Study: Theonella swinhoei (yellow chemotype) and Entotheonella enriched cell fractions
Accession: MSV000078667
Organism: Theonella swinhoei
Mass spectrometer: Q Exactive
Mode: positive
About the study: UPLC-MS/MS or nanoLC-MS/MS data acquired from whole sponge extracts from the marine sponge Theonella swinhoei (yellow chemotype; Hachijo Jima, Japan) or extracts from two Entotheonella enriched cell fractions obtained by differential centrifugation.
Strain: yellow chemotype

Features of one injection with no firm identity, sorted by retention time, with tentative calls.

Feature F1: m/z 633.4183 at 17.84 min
    m/z 433.2403: 3 C19H38NaO9+
    m/z 434.2439: 1
    m/z 633.4178: 100 C31H62NaO11+ precursor
ID: [M+Na]+ of C31H62O11; a weak lead is CCCCCCCCCCCC(=O)OCCOCCOCCOCCOCCOCCOCCOCCOCCOC or something close to it. This ion alone may not settle the call.

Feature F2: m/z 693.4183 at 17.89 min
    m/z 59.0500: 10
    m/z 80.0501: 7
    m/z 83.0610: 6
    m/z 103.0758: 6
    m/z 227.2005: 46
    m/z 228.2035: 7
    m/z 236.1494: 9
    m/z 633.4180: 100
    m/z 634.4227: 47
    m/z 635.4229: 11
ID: Tentative composition C33H66KO12+. This ion alone may not settle the call.

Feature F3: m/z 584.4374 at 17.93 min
    m/z 59.0499: 14 C3H7O+
    m/z 103.0757: 13 C5H11O2+
    m/z 227.2004: 100 C14H27O2+
    m/z 228.2035: 18
ID: [M+NH4]+ of C29H58O10; a weak lead is CCCCCCCCCCCC(=O)OCCOCCOCCOCCOCCOCCOCCOCCOC or something close to it. Class: Fatty Acyls.
Candidates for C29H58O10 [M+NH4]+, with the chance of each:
CCCCCCCCCCCC(=O)OCCOCCOCCOCCOCCOCCOCCOCCOC (0.54)
not listed (0.46)
